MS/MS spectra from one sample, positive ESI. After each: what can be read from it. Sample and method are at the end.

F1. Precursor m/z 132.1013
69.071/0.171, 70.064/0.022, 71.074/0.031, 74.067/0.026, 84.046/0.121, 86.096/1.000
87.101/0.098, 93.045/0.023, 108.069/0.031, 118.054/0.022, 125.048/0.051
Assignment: [M+H]+ of C6H13NO2; probably Isoleucine, CCC(C)C(N)C(=O)O or a near isomer. Class: Carboxylic acids and derivatives. This scan alone may not settle the call. Estimated probability 0.76. Eluted at 0.3 min.
Assigned peaks: 86.096: C5H12N+ (loss of CH2O2); 69.071: C5H9+ (loss of CH5NO2)
Candidates for C6H13NO2 [M+H]+, with the chance of each: Isoleucine, CCC(C)C(N)C(=O)O (0.76); other (0.24)

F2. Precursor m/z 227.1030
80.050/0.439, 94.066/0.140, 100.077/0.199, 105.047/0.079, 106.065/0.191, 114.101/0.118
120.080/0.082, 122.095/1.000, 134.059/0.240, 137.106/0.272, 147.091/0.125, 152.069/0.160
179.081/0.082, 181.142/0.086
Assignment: Tentative composition C10H15N2O4+. Estimated probability 0.68. Eluted at 0.7 min.
Assigned peaks: 179.081: C9H11N2O2+ (loss of CH4O2); 152.069: C8H10NO2+ (loss of C2H5NO2); 147.091: C9H11N2+ (loss of CH4O4); 137.106: C8H13N2+ (loss of C2H2O4); 134.059: C8H8NO+ (loss of C2H7NO3); 122.095: C8H12N+; 120.080: C8H10N+; 106.065: C7H8N+; 94.066: C6H8N+
Candidates for C10H14N2O4 [M+H]+, with the chance of each: Porphobilinogen, NCc1[nH]cc(CCC(=O)O)c1CC(=O)O (0.35); other (0.65)

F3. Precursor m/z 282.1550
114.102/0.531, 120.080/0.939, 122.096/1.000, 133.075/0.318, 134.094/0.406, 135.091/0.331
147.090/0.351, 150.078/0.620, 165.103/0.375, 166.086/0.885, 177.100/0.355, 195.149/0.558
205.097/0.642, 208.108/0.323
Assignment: Low-mass fragments fit 147.090 C9H11N2+, 135.091 C8H11N2+, 133.075 C8H9N2+, 122.096 C8H12N+, 114.102 C5H12N3+. Eluted at 0.5 min.

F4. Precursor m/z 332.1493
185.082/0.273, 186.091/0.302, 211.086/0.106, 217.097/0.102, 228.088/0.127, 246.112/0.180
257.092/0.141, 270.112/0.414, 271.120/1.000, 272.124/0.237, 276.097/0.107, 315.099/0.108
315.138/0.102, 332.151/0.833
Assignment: Precursor loses C6H10O4 to 186.091. Eluted at 0.6 min.

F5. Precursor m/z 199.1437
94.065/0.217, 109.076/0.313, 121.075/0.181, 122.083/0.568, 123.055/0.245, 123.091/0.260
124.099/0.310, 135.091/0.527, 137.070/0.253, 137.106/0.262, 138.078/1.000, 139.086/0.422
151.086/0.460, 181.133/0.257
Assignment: C10H19N2O2+; most likely C10H18N2O2 as [M+H]+. No structure assigned. Estimated probability 0.85. Eluted at 0.4 min.
Assigned peaks: 181.133: C10H17N2O+ (loss of H2O); 151.086: C8H11N2O+ (loss of C2H8O); 139.086: C7H11N2O+ (loss of C3H8O); 138.078: C7H10N2O+•; 137.106: C8H13N2+ (loss of C2H6O2); 137.070: C7H9N2O+ (loss of C3H10O); 135.091: C8H11N2+ (loss of C2H8O2); 123.091: C7H11N2+ (loss of C3H8O2); 122.083: C7H10N2+•; 121.075: C7H9N2+ (loss of C3H10O2); 109.076: C6H9N2+ (loss of C4H10O2); 94.065: C6H8N+

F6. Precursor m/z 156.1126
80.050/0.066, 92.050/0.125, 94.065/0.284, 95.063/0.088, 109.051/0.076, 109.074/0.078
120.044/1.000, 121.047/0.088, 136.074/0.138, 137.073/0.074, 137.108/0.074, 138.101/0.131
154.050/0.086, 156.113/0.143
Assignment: Precursor loses H2O to 138.101. Low-mass fragments fit 138.101 C7H12N3+, 94.065 C6H8N+, 80.050 C5H6N+. Eluted at 0.4 min.

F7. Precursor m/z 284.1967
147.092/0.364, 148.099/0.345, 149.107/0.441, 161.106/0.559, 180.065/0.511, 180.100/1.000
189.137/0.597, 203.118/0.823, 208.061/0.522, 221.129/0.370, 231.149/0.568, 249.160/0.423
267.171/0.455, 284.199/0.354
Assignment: Tentative composition C14H26N3O3+. This scan alone may not settle the call. Estimated probability 0.84. Eluted at 0.7 min.
Assigned peaks: 284.199: C14H26N3O3+ precursor; 267.171: C14H23N2O3+ (loss of NH3); 231.149: C14H19N2O+ (loss of 2 H2O + NH3); 203.118: C12H15N2O+ (loss of C2H11NO2); 189.137: C12H17N2+ (loss of C2H9NO3); 180.100: C10H14NO2+; 149.107: C9H13N2+; 148.099: C9H12N2+•; 147.092: C9H11N2+

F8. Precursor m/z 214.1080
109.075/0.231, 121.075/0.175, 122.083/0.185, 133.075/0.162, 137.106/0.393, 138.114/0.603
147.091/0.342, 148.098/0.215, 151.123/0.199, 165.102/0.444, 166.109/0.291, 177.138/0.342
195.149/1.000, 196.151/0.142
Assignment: Low-mass fragments fit 151.123 C9H15N2+, 147.091 C9H11N2+, 137.106 C8H13N2+, 133.075 C8H9N2+, 121.075 C7H9N2+, 109.075 C6H9N2+. Eluted at 0.6 min.

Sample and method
Source: Solanum tuberosum
Instrument: maXis
Preparation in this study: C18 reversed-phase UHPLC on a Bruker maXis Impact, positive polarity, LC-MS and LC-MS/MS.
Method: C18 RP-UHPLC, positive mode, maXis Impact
Study: Food potato 2018
Tags: Food, potato
